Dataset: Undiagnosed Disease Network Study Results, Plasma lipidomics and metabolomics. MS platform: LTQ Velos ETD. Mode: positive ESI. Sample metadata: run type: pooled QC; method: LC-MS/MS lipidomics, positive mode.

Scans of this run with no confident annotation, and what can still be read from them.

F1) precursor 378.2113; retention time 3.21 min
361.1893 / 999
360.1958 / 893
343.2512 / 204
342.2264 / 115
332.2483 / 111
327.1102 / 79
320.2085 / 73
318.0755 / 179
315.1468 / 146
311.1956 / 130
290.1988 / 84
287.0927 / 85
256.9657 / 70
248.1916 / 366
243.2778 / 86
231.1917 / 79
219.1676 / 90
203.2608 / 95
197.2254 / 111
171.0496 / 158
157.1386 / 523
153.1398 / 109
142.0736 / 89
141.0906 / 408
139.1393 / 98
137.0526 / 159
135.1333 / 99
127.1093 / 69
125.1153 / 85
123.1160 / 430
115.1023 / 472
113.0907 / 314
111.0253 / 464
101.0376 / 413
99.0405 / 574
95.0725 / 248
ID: Small ions: 141.0906 C8H13O2+, 123.1160 C9H15+, 101.0376 C8H5+. No formula scored well. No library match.

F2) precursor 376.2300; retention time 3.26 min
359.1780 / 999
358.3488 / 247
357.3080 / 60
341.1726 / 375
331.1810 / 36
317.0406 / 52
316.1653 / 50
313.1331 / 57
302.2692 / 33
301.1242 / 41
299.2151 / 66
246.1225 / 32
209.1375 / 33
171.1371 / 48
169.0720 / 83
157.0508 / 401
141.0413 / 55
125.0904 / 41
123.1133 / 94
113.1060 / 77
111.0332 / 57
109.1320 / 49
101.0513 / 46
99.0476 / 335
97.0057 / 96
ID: The ion is C18H34NO7+. This scan alone may not settle the call. Some main peaks are unassigned, so the spectrum may be mixed.

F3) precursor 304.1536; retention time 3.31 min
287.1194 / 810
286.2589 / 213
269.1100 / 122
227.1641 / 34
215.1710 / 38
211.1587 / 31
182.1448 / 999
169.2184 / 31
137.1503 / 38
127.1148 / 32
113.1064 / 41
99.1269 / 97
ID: Tentative composition C17H22NO4+. This scan alone may not settle the call.

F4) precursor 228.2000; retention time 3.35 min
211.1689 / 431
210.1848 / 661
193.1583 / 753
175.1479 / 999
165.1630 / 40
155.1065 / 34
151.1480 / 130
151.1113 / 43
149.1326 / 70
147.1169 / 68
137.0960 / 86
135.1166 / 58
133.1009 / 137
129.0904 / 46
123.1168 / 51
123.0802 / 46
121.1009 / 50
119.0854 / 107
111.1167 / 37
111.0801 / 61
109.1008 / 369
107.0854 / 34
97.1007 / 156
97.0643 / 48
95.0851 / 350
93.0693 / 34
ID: No formula scored well. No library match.

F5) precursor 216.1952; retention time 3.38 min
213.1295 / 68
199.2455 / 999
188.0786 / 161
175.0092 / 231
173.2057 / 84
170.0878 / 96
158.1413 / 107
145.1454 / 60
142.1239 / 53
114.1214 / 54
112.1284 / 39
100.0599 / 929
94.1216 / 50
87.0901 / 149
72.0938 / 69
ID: Tentative composition C12H26NO2+.

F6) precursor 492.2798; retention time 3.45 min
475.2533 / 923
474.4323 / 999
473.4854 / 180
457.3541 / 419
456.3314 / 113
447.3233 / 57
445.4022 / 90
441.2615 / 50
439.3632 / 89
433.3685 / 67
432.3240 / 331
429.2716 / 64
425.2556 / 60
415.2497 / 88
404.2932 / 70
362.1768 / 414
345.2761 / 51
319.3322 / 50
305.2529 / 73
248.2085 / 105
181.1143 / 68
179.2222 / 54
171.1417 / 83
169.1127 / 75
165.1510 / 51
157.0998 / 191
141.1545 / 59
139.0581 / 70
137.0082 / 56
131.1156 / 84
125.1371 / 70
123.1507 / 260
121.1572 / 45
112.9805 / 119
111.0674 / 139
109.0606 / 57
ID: Tentative composition C24H38N5O6+.

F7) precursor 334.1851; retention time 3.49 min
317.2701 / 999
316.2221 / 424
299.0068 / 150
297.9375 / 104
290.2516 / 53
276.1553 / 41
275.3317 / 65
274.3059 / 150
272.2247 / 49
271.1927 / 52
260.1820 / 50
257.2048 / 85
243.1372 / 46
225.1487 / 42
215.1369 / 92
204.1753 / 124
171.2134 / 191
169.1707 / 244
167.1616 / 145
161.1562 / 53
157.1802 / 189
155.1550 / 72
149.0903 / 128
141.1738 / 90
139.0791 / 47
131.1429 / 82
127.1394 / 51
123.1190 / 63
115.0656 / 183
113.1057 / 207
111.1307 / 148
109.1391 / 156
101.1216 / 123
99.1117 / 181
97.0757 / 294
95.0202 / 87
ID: The ion is C15H28NO7+. This scan alone may not settle the call. Some main peaks are unassigned, so the spectrum may be mixed.

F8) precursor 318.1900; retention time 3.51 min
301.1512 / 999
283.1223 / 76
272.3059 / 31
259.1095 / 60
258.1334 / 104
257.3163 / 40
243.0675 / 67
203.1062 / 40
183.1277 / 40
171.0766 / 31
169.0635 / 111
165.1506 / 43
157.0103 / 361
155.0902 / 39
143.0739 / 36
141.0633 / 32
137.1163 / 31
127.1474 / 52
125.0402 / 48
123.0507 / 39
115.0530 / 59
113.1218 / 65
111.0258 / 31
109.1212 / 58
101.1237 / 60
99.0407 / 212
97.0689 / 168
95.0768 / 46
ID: The ion is C15H28NO6+. This scan alone may not settle the call.

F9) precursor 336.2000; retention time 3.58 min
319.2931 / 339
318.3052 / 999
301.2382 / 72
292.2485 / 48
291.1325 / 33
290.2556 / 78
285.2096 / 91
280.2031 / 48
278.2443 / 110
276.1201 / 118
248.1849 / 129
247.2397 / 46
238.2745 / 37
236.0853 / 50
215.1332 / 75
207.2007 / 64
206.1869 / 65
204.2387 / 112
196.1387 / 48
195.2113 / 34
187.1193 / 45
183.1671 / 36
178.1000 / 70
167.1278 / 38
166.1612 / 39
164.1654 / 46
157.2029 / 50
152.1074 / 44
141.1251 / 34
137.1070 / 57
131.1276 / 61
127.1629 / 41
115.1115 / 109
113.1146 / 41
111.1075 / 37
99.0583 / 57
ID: Tentative composition C15H30NO7+. This scan alone may not settle the call.

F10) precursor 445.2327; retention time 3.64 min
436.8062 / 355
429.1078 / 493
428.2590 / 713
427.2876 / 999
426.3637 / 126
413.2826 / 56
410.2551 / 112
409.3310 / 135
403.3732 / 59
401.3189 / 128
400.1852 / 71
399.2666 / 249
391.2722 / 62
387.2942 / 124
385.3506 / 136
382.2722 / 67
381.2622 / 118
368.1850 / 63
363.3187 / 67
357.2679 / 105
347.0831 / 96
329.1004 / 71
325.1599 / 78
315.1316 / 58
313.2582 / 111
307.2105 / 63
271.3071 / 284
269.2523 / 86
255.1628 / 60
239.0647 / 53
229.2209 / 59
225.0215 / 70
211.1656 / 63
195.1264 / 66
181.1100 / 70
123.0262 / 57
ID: Tentative composition C24H33N2O6+. This scan alone may not settle the call. Some main peaks are unassigned, so the spectrum may be mixed.

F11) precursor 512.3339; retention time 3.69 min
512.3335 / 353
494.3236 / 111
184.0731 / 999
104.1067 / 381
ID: Tentatively the lipid LPC 16:0;O (C24H50NO8P, [M+H]+).
Peak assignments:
104.1067 = C5H14NO+
184.0731 = C5H15NO4P+
494.3236 = C24H49NO7P+ (loss of H2O)
512.3335 = C24H51NO8P+ (precursor)

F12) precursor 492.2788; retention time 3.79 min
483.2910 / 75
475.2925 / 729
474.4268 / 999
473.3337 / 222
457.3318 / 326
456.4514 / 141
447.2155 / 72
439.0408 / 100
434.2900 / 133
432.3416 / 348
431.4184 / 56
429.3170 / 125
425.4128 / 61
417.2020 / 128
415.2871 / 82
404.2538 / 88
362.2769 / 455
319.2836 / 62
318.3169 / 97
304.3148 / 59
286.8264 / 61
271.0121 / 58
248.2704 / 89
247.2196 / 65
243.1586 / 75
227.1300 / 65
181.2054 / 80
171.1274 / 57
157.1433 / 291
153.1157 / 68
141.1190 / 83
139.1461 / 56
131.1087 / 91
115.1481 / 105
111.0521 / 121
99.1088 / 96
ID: The ion is C23H42NO10+. This scan alone may not settle the call.

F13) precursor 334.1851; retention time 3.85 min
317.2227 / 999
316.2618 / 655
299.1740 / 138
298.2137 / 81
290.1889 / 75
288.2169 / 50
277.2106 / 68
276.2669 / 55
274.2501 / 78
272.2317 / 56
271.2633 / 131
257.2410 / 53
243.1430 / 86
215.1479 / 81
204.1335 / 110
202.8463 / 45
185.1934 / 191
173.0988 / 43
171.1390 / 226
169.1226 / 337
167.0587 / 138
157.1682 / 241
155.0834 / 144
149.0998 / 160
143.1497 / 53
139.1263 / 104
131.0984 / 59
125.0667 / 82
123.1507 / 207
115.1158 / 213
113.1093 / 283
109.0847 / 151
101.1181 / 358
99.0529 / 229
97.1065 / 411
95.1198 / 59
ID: The ion is C15H28NO7+. This scan alone may not settle the call. Some main peaks are unassigned, so the spectrum may be mixed.

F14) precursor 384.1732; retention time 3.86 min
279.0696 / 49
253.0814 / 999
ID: The ion is C21H26N3O2S+. This scan alone may not settle the call.

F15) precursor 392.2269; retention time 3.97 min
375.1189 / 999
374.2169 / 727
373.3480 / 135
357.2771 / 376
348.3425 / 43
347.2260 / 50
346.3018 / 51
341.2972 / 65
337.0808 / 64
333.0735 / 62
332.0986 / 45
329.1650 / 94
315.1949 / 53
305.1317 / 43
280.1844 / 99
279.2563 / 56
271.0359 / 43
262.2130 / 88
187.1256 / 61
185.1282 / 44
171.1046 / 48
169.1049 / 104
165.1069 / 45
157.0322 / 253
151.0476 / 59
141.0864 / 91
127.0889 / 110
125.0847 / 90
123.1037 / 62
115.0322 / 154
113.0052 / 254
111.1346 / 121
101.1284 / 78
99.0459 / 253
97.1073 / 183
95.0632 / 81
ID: Tentative composition C18H34NO8+. This scan alone may not settle the call.

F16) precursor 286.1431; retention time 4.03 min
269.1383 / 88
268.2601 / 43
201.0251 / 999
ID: Tentative composition C17H20NO3+. This scan alone may not settle the call.
